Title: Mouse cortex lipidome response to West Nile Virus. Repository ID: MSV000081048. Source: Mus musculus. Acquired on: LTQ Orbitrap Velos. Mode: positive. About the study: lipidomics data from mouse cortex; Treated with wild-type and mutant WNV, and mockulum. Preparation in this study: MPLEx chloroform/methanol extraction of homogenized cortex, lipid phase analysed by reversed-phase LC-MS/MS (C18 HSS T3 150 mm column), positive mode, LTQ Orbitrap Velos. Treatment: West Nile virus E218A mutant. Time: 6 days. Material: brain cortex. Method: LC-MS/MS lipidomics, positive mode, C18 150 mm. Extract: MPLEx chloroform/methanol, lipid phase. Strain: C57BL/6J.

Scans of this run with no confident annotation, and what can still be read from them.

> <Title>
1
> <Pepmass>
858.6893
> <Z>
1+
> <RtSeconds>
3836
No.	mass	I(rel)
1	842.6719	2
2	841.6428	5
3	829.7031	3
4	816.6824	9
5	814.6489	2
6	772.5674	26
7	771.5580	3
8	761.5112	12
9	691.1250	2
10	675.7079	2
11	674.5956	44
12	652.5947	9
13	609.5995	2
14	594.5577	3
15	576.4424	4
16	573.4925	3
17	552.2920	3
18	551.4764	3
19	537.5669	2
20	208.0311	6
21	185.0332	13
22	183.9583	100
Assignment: Tentative composition C49H97NO8P+. This scan alone may not settle the call. Some main peaks are unassigned, so the spectrum may be mixed.

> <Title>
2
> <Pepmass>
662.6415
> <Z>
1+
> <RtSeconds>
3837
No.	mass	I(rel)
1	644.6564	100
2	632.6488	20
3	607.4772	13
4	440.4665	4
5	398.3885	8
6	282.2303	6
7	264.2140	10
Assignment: Likely inorganic or metal-containing ion.

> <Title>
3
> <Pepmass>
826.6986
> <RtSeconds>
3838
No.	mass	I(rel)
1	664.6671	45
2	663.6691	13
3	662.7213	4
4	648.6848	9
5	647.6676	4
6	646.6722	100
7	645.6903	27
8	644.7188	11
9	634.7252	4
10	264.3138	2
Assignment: Tentative composition C49H94NO8+. What was isolated is the M+2 isotope of that ion.

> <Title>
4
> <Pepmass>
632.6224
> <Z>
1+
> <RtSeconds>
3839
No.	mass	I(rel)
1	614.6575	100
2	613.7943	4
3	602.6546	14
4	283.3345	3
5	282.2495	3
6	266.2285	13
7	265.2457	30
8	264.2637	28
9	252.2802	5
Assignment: Tentative composition C42H80NO2+. What was isolated is the M+2 isotope of that ion.

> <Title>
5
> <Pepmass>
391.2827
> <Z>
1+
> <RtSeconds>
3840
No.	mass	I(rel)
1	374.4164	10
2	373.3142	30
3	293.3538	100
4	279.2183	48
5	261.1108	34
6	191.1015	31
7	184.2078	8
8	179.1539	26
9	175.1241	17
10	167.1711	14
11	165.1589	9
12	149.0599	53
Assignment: Tentative composition C24H39O4+. This scan alone may not settle the call.

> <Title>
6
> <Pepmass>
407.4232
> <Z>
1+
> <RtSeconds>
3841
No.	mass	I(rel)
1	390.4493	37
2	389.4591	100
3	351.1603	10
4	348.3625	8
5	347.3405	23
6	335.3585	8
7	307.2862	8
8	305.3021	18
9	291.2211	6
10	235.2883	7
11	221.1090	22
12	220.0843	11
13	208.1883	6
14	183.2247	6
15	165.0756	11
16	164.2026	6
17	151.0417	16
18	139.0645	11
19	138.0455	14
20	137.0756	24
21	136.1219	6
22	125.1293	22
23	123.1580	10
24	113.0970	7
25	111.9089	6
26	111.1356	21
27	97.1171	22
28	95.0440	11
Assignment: The ion is C28H55O+. This scan alone may not settle the call. Some main peaks are unassigned, so the spectrum may be mixed.

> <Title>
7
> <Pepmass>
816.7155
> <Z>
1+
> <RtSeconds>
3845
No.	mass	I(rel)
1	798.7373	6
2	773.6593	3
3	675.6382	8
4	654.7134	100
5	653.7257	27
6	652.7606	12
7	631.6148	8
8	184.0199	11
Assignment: Tentative composition C48H96NO8+. What was isolated is the M+2 isotope of that ion.

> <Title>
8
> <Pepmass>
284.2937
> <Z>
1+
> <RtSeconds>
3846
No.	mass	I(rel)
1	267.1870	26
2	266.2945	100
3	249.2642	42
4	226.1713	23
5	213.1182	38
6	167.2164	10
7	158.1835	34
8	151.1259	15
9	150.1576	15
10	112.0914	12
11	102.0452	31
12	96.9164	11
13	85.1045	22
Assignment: Tentative composition C18H38NO+.
